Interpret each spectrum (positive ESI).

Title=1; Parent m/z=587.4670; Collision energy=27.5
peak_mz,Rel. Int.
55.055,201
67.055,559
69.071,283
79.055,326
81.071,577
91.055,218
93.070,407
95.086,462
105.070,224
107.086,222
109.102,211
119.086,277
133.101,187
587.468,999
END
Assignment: Tentative composition C37H63O5+.
Peak assignments: 55.055 = C4H7+; 67.055 = C5H7+; 69.071 = C5H9+; 79.055 = C6H7+; 81.071 = C6H9+; 91.055 = C7H7+; 93.070 = C7H9+; 95.086 = C7H11+; 105.070 = C8H9+; 107.086 = C8H11+; 109.102 = C8H13+; 119.086 = C9H11+; 133.101 = C10H13+; 587.468 = C37H63O5+ precursor

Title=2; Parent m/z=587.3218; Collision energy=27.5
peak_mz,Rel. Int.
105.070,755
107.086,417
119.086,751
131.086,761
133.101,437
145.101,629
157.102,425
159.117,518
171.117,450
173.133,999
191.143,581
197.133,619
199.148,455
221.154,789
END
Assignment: Tentative composition C33H47O9+. Estimated probability 0.76.
Peak assignments: 105.070 = C8H9+; 107.086 = C8H11+; 119.086 = C9H11+; 131.086 = C10H11+; 133.101 = C10H13+; 145.101 = C11H13+; 157.102 = C12H13+; 159.117 = C12H15+; 171.117 = C13H15+; 173.133 = C13H17+; 191.143 = C13H19O+; 197.133 = C15H17+; 199.148 = C15H19+; 221.154 = C14H21O2+

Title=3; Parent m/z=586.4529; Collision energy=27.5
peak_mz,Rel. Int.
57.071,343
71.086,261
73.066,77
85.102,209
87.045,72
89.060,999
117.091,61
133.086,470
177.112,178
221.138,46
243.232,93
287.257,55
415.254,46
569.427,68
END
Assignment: [M+NH4]+ of C29H60O10; a weak lead is CCCCCCCCCCCOCCOCCOCCOCCOCCOCCOCCOCCOCCO or something close to it. Likely class: Organooxygen compounds. Estimated probability 0.62.
Peak assignments: 57.071 = C4H9+; 71.086 = C5H11+; 73.066 = C4H9O+; 85.102 = C6H13+; 87.045 = C4H7O2+; 89.060 = C4H9O2+; 117.091 = C6H13O2+; 133.086 = C6H13O3+; 177.112 = C8H17O4+; 221.138 = C10H21O5+; 243.232 = C15H31O2+; 415.254 = C18H39O10+; 569.427 = C29H61O10+ (NH3 lost)
Possible structures for C29H60O10 [M+NH4]+ (probability): CCCCCCCCCCCOCCOCCOCCOCCOCCOCCOCCOCCOCCO (0.62); something else (0.38)

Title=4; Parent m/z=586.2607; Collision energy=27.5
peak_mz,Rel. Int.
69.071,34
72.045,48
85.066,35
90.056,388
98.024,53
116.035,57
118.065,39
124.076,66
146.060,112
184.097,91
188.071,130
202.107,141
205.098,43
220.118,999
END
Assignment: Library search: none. No formula scored well. Small ions: 146.060 C9H8NO+, 124.076 C7H10NO+, 116.035 C4H6NO3+, 98.024 C4H4NO2+, 90.056 C3H8NO2+.

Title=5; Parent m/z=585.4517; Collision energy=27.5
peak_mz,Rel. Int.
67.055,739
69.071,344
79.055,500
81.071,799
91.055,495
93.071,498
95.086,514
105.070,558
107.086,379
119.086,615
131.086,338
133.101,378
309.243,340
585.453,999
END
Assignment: Tentative composition C37H61O5+.
Peak assignments: 67.055 = C5H7+; 69.071 = C5H9+; 79.055 = C6H7+; 81.071 = C6H9+; 91.055 = C7H7+; 93.071 = C7H9+; 95.086 = C7H11+; 105.070 = C8H9+; 107.086 = C8H11+; 119.086 = C9H11+; 131.086 = C10H11+; 133.101 = C10H13+; 309.243 = C19H33O3+; 585.453 = C37H61O5+ precursor

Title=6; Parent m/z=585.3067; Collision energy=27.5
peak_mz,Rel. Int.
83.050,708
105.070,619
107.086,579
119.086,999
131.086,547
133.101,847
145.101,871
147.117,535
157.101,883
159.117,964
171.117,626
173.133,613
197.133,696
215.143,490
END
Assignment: Tentative composition C33H45O9+. Estimated probability 0.78.
Peak assignments: 83.050 = C5H7O+; 105.070 = C8H9+; 107.086 = C8H11+; 119.086 = C9H11+; 131.086 = C10H11+; 133.101 = C10H13+; 145.101 = C11H13+; 147.117 = C11H15+; 157.101 = C12H13+; 159.117 = C12H15+; 171.117 = C13H15+; 173.133 = C13H17+; 197.133 = C15H17+; 215.143 = C15H19O+

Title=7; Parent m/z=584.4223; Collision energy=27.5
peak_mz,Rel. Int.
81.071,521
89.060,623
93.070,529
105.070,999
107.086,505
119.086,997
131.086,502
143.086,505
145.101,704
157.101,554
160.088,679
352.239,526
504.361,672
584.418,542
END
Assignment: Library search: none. No formula scored well. Small ions: 157.101 C12H13+, 145.101 C11H13+, 143.086 C11H11+, 131.086 C10H11+, 119.086 C9H11+, 107.086 C8H11+, 105.070 C8H9+, 93.070 C7H9+, 81.071 C6H9+.

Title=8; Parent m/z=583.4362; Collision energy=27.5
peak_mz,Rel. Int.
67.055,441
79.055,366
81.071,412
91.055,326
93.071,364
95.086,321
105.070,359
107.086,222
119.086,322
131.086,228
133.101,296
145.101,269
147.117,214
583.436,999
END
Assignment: Tentative composition C37H59O5+.
Peak assignments: 67.055 = C5H7+; 79.055 = C6H7+; 81.071 = C6H9+; 91.055 = C7H7+; 93.071 = C7H9+; 95.086 = C7H11+; 105.070 = C8H9+; 107.086 = C8H11+; 119.086 = C9H11+; 131.086 = C10H11+; 133.101 = C10H13+; 145.101 = C11H13+; 147.117 = C11H15+; 583.436 = C37H59O5+ precursor

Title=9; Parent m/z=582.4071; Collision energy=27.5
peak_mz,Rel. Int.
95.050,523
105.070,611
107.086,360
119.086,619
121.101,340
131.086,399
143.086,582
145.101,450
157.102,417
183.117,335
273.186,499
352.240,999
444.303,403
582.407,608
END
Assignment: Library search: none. No formula scored well. Small ions: 157.102 C12H13+, 145.101 C11H13+, 143.086 C11H11+, 131.086 C10H11+, 121.101 C9H13+, 119.086 C9H11+, 107.086 C8H11+, 105.070 C8H9+, 95.050 C6H7O+.

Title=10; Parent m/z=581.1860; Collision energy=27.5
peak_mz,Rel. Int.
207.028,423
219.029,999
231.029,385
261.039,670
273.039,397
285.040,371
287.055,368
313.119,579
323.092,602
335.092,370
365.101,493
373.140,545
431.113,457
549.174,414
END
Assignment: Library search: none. No formula scored well.

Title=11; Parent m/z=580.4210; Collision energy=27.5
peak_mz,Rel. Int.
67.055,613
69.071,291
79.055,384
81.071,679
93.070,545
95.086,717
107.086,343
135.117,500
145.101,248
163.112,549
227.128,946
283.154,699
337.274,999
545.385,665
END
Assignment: Tentative composition C33H58NO7+.
Peak assignments: 67.055 = C5H7+; 69.071 = C5H9+; 79.055 = C6H7+; 81.071 = C6H9+; 93.070 = C7H9+; 95.086 = C7H11+; 107.086 = C8H11+; 135.117 = C10H15+; 145.101 = C11H13+; 163.112 = C11H15O+; 227.128 = C12H19O4+; 283.154 = C15H23O5+; 337.274 = C21H37O3+; 545.385 = C33H53O6+ (H2O + NH3 lost)

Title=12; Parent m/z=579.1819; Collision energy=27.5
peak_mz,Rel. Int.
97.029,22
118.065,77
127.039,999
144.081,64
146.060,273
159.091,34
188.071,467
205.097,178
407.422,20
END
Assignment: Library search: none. Candidate ion formulas, none certain: C26H31N2O13+ (score 0.56, explains 83%). Assuming C26H31N2O13+: fragments: 205.097 C11H13N2O2+, 188.071 C11H10NO2+, 146.060 C9H8NO+, 144.081 C10H10N+, 127.039 C6H7O3+, 118.065 C8H8N+.

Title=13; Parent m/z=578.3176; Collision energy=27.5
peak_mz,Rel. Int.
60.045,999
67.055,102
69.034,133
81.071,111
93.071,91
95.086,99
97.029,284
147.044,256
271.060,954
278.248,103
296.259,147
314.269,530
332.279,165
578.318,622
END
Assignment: Tentative composition C27H48NO12+. Estimated probability 0.52.
Peak assignments: 60.045 = C2H6NO+; 67.055 = C5H7+; 69.034 = C4H5O+; 81.071 = C6H9+; 93.071 = C7H9+; 95.086 = C7H11+; 97.029 = C5H5O2+; 147.044 = C9H7O2+; 271.060 = C15H11O5+; 278.248 = C18H32NO+; 296.259 = C18H34NO2+; 314.269 = C18H36NO3+; 332.279 = C18H38NO4+; 578.318 = C27H48NO12+ precursor

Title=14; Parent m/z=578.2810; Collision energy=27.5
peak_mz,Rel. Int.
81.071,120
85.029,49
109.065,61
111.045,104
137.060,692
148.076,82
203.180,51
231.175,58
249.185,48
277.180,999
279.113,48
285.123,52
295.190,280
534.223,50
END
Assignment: Tentative composition C26H44NO13+. Estimated probability 0.56.
Peak assignments: 81.071 = C6H9+; 85.029 = C4H5O2+; 109.065 = C7H9O+; 111.045 = C6H7O2+; 137.060 = C8H9O2+; 203.180 = C15H23+; 231.175 = C16H23O+; 249.185 = C16H25O2+; 277.180 = C17H25O3+; 295.190 = C17H27O4+

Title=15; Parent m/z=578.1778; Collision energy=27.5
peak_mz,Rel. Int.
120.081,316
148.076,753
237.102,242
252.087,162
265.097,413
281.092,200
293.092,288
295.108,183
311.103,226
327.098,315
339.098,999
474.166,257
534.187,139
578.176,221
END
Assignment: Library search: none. No formula scored well. Small ions: 148.076 C9H10NO+, 120.081 C8H10N+. Commonly read as 120.081 (phenylalanine immonium), though other structures fit.

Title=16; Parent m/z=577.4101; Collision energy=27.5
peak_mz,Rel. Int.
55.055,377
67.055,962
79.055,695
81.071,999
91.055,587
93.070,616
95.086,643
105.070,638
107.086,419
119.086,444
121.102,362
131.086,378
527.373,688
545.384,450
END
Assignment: C34H57O7+; most likely C34H56O7 as [M+H]+. No structure assigned. Estimated probability 0.76.
Peak assignments: 55.055 = C4H7+; 67.055 = C5H7+; 79.055 = C6H7+; 81.071 = C6H9+; 91.055 = C7H7+; 93.070 = C7H9+; 95.086 = C7H11+; 105.070 = C8H9+; 107.086 = C8H11+; 119.086 = C9H11+; 121.102 = C9H13+; 131.086 = C10H11+; 545.384 = C33H53O6+ (CH4O lost)

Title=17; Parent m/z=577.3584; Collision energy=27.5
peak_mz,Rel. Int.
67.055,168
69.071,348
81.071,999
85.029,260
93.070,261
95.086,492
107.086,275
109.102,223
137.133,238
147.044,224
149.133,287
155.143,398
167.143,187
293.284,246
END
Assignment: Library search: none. No formula scored well. Small ions: 167.143 C11H19O+, 155.143 C10H19O+, 149.133 C11H17+, 137.133 C10H17+, 109.102 C8H13+, 107.086 C8H11+, 95.086 C7H11+, 93.070 C7H9+, 85.029 C4H5O2+.

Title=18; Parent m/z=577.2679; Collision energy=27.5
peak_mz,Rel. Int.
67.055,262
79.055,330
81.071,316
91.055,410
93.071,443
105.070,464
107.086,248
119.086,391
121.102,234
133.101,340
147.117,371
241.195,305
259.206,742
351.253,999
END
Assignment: Tentatively the lipid SQMG 18:4 (C27H44O11S, [M+H]+). Estimated probability 0.78.
Peak assignments: 67.055 = C5H7+; 79.055 = C6H7+; 81.071 = C6H9+; 91.055 = C7H7+; 93.071 = C7H9+; 105.070 = C8H9+; 107.086 = C8H11+; 119.086 = C9H11+; 121.102 = C9H13+; 133.101 = C10H13+; 147.117 = C11H15+; 241.195 = C18H25+; 259.206 = C18H27O+; 351.253 = C21H35O4+

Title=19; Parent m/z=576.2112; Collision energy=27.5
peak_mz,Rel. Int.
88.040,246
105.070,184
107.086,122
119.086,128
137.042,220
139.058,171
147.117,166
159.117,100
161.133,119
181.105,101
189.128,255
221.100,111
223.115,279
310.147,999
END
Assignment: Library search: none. No formula scored well. Small ions: 161.133 C12H17+, 159.117 C12H15+, 147.117 C11H15+, 119.086 C9H11+, 107.086 C8H11+, 105.070 C8H9+, 88.040 C3H6NO2+.

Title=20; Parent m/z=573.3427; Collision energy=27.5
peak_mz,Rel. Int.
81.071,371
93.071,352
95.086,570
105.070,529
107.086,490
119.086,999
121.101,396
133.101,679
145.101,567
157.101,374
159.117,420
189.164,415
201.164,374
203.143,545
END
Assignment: Tentative composition C33H49O8+. Estimated probability 0.83.
Peak assignments: 81.071 = C6H9+; 93.071 = C7H9+; 95.086 = C7H11+; 105.070 = C8H9+; 107.086 = C8H11+; 119.086 = C9H11+; 121.101 = C9H13+; 133.101 = C10H13+; 145.101 = C11H13+; 157.101 = C12H13+; 159.117 = C12H15+; 189.164 = C14H21+; 201.164 = C15H21+; 203.143 = C14H19O+

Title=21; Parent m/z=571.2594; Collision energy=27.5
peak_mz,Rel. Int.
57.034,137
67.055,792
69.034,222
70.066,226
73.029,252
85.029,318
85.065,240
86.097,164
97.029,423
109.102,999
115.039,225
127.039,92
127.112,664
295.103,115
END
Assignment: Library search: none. No formula scored well. Small ions: 127.112 C8H15O+, 127.039 C6H7O3+, 115.039 C5H7O3+, 109.102 C8H13+, 97.029 C5H5O2+, 86.097 C5H12N+, 85.065 C5H9O+, 73.029 C3H5O2+. Commonly read as 86.097 (leucine or isoleucine immonium), though other structures fit.

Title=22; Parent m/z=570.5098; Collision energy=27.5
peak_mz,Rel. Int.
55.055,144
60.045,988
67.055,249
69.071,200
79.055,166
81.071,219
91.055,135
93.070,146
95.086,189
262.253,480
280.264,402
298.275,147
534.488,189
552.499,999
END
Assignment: C34H68NO5+; most likely C34H67NO5 as [M+H]+. No structure assigned. Estimated probability 0.98.
Peak assignments: 55.055 = C4H7+; 60.045 = C2H6NO+; 67.055 = C5H7+; 69.071 = C5H9+; 79.055 = C6H7+; 81.071 = C6H9+; 91.055 = C7H7+; 93.070 = C7H9+; 95.086 = C7H11+; 262.253 = C18H32N+; 280.264 = C18H34NO+; 298.275 = C18H36NO2+; 534.488 = C34H64NO3+ (2 H2O lost); 552.499 = C34H66NO4+ (H2O lost)

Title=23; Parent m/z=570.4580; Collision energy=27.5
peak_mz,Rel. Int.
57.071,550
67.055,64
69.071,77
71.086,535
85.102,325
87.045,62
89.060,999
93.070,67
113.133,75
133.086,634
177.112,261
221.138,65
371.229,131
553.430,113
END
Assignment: [M+NH4]+ of C29H60O9; a weak lead is CCCCCCCCCCCCCOCCOCCOCCOCCOCCOCCOCCOCCO or something close to it. Likely class: Organooxygen compounds. Estimated probability 0.52.
Peak assignments: 57.071 = C4H9+; 67.055 = C5H7+; 69.071 = C5H9+; 71.086 = C5H11+; 85.102 = C6H13+; 87.045 = C4H7O2+; 89.060 = C4H9O2+; 93.070 = C7H9+; 113.133 = C8H17+; 133.086 = C6H13O3+; 177.112 = C8H17O4+; 221.138 = C10H21O5+; 371.229 = C16H35O9+
Possible structures for C29H60O9 [M+NH4]+ (probability): CCCCCCCCCCCCCOCCOCCOCCOCCOCCOCCOCCOCCO (0.41); CC(C)CCCCCCCCCCOCCOCCOCCOCCOCCOCCOCCOCCO (0.10); something else (0.49)

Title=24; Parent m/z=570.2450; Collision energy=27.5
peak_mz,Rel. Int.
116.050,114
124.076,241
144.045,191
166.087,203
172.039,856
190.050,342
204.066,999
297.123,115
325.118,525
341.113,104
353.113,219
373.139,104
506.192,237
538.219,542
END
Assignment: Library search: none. Candidate ion formulas, none certain: C29H36N3O9+ (score 0.35, explains 96%). Mass differences fit CH4O to 538.219. Small ions: 124.076 C7H10NO+, 116.050 C8H6N+.

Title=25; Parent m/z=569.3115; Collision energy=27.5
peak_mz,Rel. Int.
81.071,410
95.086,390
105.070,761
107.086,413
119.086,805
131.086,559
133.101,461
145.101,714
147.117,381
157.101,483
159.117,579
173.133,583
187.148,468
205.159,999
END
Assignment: C33H45O8+; most likely C33H44O8 as [M+H]+. No structure assigned. Estimated probability 0.77.
Peak assignments: 81.071 = C6H9+; 95.086 = C7H11+; 105.070 = C8H9+; 107.086 = C8H11+; 119.086 = C9H11+; 131.086 = C10H11+; 133.101 = C10H13+; 145.101 = C11H13+; 147.117 = C11H15+; 157.101 = C12H13+; 159.117 = C12H15+; 173.133 = C13H17+; 187.148 = C14H19+; 205.159 = C14H21O+

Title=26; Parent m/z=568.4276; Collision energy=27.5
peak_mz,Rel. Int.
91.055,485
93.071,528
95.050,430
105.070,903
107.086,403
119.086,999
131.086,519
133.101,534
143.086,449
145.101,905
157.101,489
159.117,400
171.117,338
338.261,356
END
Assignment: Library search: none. No formula scored well. Small ions: 171.117 C13H15+, 159.117 C12H15+, 157.101 C12H13+, 145.101 C11H13+, 143.086 C11H11+, 133.101 C10H13+, 131.086 C10H11+, 119.086 C9H11+, 107.086 C8H11+, 105.070 C8H9+, 95.050 C6H7O+, 93.071 C7H9+, 91.055 C7H7+. Commonly read as 91.055 (benzyl or tropylium), though other structures fit.

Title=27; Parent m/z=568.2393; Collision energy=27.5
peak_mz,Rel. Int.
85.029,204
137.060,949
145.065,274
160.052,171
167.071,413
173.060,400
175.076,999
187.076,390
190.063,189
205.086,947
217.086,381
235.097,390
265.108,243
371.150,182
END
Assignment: [M+NH4]+ of C27H34O12; a weak lead is Isoeucommin A, COc1cc(C2OCC3C(c4cc(OC)c(O)c(OC)c4)OCC23)ccc1OC1OC(CO)C(O)C(O)C1O or something close to it. Likely class: Lignan glycosides. Estimated probability 0.52.
Peak assignments: 85.029 = C4H5O2+; 137.060 = C8H9O2+; 145.065 = C10H9O+; 160.052 = C10H8O2+•; 167.071 = C9H11O3+; 173.060 = C11H9O2+; 175.076 = C11H11O2+; 187.076 = C12H11O2+; 190.063 = C11H10O3+•; 205.086 = C12H13O3+; 217.086 = C13H13O3+; 235.097 = C13H15O4+; 265.108 = C14H17O5+; 371.150 = C21H23O6+
Possible structures for C27H34O12 [M+NH4]+ (probability): Eucommin A, COc1cc(C2OCC3C(c4cc(OC)c(OC5OC(CO)C(O)C(O)C5O)c(OC)c4)OCC23)ccc1O (0.16); Isoeucommin A, COc1cc(C2OCC3C(c4cc(OC)c(O)c(OC)c4)OCC23)ccc1OC1OC(CO)C(O)C(O)C1O (0.08); something else (0.76)

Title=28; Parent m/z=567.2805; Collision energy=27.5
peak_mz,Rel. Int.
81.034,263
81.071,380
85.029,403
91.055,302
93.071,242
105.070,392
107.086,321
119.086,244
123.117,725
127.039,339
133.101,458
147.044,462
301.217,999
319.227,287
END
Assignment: [M+H]+ of C29H42O11; a weak lead is C=C1CCC2C(C)(COC3OC(COC(=O)CC(=O)O)C(O)C(O)C3O)CCCC2(C)C1CCC1=CCOC1=O or something close to it. Estimated probability 0.52.
Peak assignments: 81.034 = C5H5O+; 81.071 = C6H9+; 85.029 = C4H5O2+; 91.055 = C7H7+; 93.071 = C7H9+; 105.070 = C8H9+; 107.086 = C8H11+; 119.086 = C9H11+; 123.117 = C9H15+; 127.039 = C6H7O3+; 133.101 = C10H13+; 147.044 = C9H7O2+; 301.217 = C20H29O2+; 319.227 = C20H31O3+
Possible structures for C29H42O11 [M+H]+ (probability): C=C1CCC2C(C)(COC3OC(COC(=O)CC(=O)O)C(O)C(O)C3O)CCCC2(C)C1CCC1=CCOC1=O (0.52); something else (0.48)

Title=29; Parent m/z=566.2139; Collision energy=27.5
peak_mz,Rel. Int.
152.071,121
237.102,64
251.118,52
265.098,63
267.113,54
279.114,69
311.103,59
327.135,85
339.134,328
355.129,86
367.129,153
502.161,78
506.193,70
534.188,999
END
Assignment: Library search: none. Candidate ion formulas, none certain: C29H32N3O9+ (score 0.33, explains 97%). Mass differences fit CH4O to 534.188. Small ions: 152.071 C8H10NO2+.

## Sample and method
Study organism: Perilla frutescens
Acquired on: Q Exactive
Dataset: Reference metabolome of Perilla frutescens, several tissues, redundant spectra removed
